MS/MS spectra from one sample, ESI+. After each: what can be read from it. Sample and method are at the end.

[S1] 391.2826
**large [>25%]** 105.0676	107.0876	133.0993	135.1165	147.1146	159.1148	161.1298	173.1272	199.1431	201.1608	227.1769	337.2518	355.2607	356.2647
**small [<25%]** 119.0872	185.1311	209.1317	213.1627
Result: Composition C24H39O4+; not identified further. tR 6.3 min.

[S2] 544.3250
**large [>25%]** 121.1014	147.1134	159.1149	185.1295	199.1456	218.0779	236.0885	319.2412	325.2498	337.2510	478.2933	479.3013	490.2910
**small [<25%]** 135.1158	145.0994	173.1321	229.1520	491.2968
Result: C31H46NO7+; most likely C31H45NO7 as [M+H]+. No structure assigned. Class: Steroids and steroid derivatives. This scan alone may not settle the call. Confidence 0.92. tR 6.4 min.
Peak formulas, by exact mass: 121.1014: C9H13+; 135.1158: C10H15+; 145.0994: C11H13+; 159.1149: C12H15+; 173.1321: C13H17+; 199.1456: C15H19+; 319.2412: C24H31+; 325.2498: C23H33O+; 337.2510: C24H33O+; 478.2933: C30H40NO4+ (CH6O3 lost); 490.2910: C31H40NO4+ (3 H2O lost)
Ranked candidates for C31H45NO7 [M+H]+: CC(CCC(=O)Nc1ccc(O)c(C(=O)O)c1)C1CCC2C3C(O)CC4CC(O)CCC4(C)C3CC(O)C12C (in silico), p=0.17; other, p=0.83

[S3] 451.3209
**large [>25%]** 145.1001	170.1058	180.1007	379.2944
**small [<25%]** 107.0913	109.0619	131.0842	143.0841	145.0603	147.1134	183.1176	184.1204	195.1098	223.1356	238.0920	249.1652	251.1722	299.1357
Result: Ion formula probably C30H43O3+. Another ion of the same compound would help confirm this. Some main peaks are unassigned, so the spectrum may be mixed. tR 6.6 min.

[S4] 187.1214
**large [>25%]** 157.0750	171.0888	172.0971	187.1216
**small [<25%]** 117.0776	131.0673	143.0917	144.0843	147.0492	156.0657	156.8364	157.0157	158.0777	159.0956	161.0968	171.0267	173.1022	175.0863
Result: C12H15N2+; most likely C12H14N2 as [M+H]+. No structure assigned. tR 6.6 min.

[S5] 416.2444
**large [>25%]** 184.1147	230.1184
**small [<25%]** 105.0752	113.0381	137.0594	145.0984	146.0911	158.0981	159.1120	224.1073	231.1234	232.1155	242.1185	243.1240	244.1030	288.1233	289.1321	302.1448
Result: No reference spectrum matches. Formula: undetermined. By mass alone: 113.0381 C9H5+. tR 6.6 min.

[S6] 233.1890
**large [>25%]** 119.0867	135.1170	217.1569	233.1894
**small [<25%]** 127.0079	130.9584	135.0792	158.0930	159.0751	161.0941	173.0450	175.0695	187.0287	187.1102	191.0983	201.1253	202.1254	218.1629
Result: Ion formula probably C16H25O+. tR 6.7 min.

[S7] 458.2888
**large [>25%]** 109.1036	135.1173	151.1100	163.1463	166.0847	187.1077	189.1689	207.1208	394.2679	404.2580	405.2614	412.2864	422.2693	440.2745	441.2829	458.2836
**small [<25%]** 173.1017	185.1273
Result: Ion formula probably C27H40NO5+. Confidence 0.61. tR 6.7 min.
Peak formulas, by exact mass: 135.1173: C10H15+; 151.1100: C10H15O+; 163.1463: C12H19+; 166.0847: C9H12NO2+; 207.1208: C9H19O5+; 404.2580: C27H34NO2+ (3 H2O lost); 405.2614: C24H37O5+ (C3H3N lost); 422.2693: C27H36NO3+ (2 H2O lost); 440.2745: C27H38NO4+ (H2O lost); 458.2836: C27H40NO5+ (precursor)

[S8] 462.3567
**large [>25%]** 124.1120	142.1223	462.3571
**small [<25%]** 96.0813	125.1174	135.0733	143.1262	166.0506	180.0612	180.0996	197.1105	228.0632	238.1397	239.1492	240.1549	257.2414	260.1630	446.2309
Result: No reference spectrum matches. Formula: undetermined. By mass alone: 124.1120 C8H14N+, 96.0813 C6H10N+. tR 6.7 min.

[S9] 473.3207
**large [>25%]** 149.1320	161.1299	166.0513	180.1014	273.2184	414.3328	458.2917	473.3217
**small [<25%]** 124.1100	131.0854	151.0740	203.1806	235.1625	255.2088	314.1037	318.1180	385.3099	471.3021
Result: Ion formula probably C29H45O5+. Another ion of the same compound would help confirm this. Some main peaks are unassigned, so the spectrum may be mixed. tR 6.8 min.

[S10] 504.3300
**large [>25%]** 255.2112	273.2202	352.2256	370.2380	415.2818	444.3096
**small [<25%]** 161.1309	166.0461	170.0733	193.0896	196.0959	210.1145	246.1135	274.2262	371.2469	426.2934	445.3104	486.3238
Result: Ion formula probably C29H46NO6+. Confidence 0.80. tR 6.9 min.
Peak formulas, by exact mass: 161.1309: C12H17+; 196.0959: C10H14NO3+; 255.2112: C19H27+; 273.2202: C19H29O+; 370.2380: C23H32NO3+ (C6H14O3 lost); 415.2818: C26H39O4+ (C3H7NO2 lost); 444.3096: C27H42NO4+ (C2H4O2 lost)

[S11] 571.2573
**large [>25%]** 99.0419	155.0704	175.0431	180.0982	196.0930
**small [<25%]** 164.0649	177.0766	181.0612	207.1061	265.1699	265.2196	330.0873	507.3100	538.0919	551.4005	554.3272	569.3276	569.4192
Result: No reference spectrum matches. Formula: undetermined. tR 7.4 min.

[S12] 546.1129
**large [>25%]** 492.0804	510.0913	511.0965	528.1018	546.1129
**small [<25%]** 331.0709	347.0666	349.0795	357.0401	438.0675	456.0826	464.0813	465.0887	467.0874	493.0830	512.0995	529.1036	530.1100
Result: C27H20N3O10+; most likely C27H19N3O10 as [M+H]+. No structure assigned. Confidence 0.86. tR 7.5 min.
Peak formulas, by exact mass: 349.0795: C19H13N2O5+ (C8H7NO5 lost); 456.0826: C24H14N3O7+ (C3H6O3 lost); 465.0887: C23H17N2O9+ (C4H3NO lost); 467.0874: C26H15N2O7+ (CH5NO3 lost); 492.0804: C27H14N3O7+ (3 H2O lost); 510.0913: C27H16N3O8+ (2 H2O lost); 528.1018: C27H18N3O9+ (H2O lost); 546.1129: C27H20N3O10+ (precursor)
Ranked candidates for C27H19N3O10 [M+H]+: O=C(O)c1cc(N=C2C=C(Nc3ccc(O)c(C(=O)O)c3)C(=Nc3ccc(O)c(C(=O)O)c3)C=C2O)ccc1O, p=0.10; other, p=0.90

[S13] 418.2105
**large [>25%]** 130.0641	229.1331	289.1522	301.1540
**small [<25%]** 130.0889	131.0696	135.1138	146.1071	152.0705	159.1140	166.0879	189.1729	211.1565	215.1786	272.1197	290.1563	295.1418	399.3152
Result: C25H28N3O3+; most likely C25H27N3O3 as [M+H]+. No structure assigned. This scan alone may not settle the call. Confidence 0.83. tR 7.6 min.
Peak formulas, by exact mass: 130.0641: C9H8N+; 152.0705: C8H10NO2+; 215.1786: C16H23+; 229.1331: C14H17N2O+ (C11H11NO2 lost); 289.1522: C16H21N2O3+ (C9H7N lost); 295.1418: C18H19N2O2+ (C7H9NO lost); 301.1540: C17H21N2O3+ (C8H7N lost)

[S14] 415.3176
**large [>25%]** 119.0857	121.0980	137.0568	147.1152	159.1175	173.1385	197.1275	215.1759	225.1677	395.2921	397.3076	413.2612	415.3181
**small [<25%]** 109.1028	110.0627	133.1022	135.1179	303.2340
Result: Composition C27H43O3+; not identified further. tR 8.0 min.

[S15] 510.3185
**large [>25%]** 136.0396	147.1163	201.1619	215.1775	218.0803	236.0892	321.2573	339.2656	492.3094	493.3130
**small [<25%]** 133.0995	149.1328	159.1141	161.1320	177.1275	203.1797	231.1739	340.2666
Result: Ion formula probably C31H44NO5+. Confidence 0.70. tR 8.2 min.
Peak formulas, by exact mass: 133.0995: C10H13+; 136.0396: C7H6NO2+; 147.1163: C11H15+; 149.1328: C11H17+; 161.1320: C12H17+; 177.1275: C12H17O+; 201.1619: C15H21+; 203.1797: C15H23+; 215.1775: C16H23+; 218.0803: C12H12NO3+; 231.1739: C16H23O+; 236.0892: C12H14NO4+; 321.2573: C24H33+ (C7H11NO5 lost); 339.2656: C24H35O+ (C7H9NO4 lost); 492.3094: C31H42NO4+ (H2O lost)
Ranked candidates for C31H45NO6 [M+H-H2O]+: CC(CCC(=O)Nc1ccc(O)c(C(=O)O)c1)C1CCC2C3CCC4CC(O)CCC4(C)C3CC(O)C12C (in silico), p=0.20; other, p=0.80

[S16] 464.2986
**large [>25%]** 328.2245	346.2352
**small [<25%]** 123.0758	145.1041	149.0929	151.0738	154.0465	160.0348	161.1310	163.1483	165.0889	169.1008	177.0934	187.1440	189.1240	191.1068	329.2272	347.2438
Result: Ion formula probably C26H42NO6+. Confidence 0.68. tR 8.2 min.
Peak formulas, by exact mass: 151.0738: C9H11O2+; 161.1310: C12H17+; 163.1483: C12H19+; 165.0889: C10H13O2+; 169.1008: C13H13+; 191.1068: C12H15O2+; 328.2245: C21H30NO2+ (C5H12O4 lost); 346.2352: C21H32NO3+ (C5H10O3 lost)

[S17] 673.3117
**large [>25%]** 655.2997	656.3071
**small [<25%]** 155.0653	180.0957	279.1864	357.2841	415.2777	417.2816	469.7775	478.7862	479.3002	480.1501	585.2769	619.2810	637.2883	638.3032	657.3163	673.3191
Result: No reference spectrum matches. Formula: undetermined. Mass differences fit H2O to 655.2997, 2 H2O to 637.2883. tR 8.4 min.

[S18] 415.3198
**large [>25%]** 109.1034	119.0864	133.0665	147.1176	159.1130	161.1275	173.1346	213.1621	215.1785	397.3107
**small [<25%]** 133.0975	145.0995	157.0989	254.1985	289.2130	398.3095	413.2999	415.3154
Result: Composition C27H43O3+; not identified further. tR 8.6 min.

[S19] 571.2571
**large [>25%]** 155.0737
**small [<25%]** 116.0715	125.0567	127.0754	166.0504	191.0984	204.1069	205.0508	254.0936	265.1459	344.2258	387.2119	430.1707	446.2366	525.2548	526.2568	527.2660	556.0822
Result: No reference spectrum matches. Formula: undetermined. Mass differences fit CO2 to 527.2660, CH2O2 to 525.2548. tR 8.7 min.

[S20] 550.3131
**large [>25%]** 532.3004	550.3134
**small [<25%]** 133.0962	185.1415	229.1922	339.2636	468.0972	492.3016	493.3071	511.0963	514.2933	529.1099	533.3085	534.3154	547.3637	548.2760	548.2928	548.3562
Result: C31H45NNaO6+; most likely C31H45NO6 as [M+Na]+. No structure assigned. Class: Steroids and steroid derivatives. This scan alone may not settle the call. Confidence 0.91. tR 8.8 min.
Peak formulas, by exact mass: 492.3016: C29H43NNaO4+ (C2H2O2 lost); 532.3004: C31H43NNaO5+ (H2O lost); 550.3134: C31H45NNaO6+ (precursor)
Ranked candidates for C31H45NO6 [M+Na]+: CC(CCC(=O)Nc1ccc(O)c(C(=O)O)c1)C1CCC2C3CCC4CC(O)CCC4(C)C3CC(O)C12C (in silico), p=0.13; CC(CCC(=O)Nc1ccc(O)c(C(=O)O)c1)C1CCC2C3C(O)CC4CC(O)CCC4(C)C3CCC12C, p=0.04; other, p=0.83

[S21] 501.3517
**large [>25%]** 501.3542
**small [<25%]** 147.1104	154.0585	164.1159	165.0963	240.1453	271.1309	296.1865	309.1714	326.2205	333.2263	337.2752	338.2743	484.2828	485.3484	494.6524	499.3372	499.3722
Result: Ion formula probably C31H49O5+. This scan alone may not settle the call. tR 8.9 min.

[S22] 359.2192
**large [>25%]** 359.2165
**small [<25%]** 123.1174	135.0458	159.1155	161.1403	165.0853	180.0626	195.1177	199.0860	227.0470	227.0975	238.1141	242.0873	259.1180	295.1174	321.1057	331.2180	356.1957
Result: Ion formula probably C20H32NaO4+. This scan alone may not settle the call. tR 9.1 min.

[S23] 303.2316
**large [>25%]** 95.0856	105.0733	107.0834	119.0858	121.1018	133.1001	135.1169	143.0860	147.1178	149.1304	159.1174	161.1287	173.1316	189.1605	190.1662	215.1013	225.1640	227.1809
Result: Composition C20H31O2+; not identified further. tR 9.1 min.

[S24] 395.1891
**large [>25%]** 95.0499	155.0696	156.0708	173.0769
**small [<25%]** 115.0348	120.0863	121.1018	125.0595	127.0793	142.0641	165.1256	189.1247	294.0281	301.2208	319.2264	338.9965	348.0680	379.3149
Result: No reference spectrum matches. Formula: undetermined. By mass alone: 121.1018 C9H13+, 95.0499 C6H7O+. tR 9.2 min.

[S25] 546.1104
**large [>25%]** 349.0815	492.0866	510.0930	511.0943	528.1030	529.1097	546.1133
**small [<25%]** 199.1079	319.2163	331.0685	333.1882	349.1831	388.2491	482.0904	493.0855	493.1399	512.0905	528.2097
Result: Ion formula probably C27H20N3O10+. Confidence 0.57. tR 9.3 min.
Peak formulas, by exact mass: 331.0685: C19H11N2O4+; 492.0866: C25H18NO10+ (C2H2N2 lost); 493.0855: C24H17N2O10+ (C3H3N lost); 510.0930: C27H16N3O8+ (2 H2O lost); 528.1030: C27H18N3O9+ (H2O lost); 546.1133: C27H20N3O10+ (precursor)
Ranked candidates for C27H19N3O10 [M+H]+: O=C(O)c1cc(N=C2C=C(Nc3ccc(O)c(C(=O)O)c3)C(=Nc3ccc(O)c(C(=O)O)c3)C=C2O)ccc1O, p=0.10; other, p=0.90

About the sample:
Organism or sample type: Homo sapiens
Mass spectrometer: maXis
Study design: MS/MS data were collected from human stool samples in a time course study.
Method: maXis instrument, MS/MS
Material: stool
Data set: Human Stool Study from Human Stool
MassIVE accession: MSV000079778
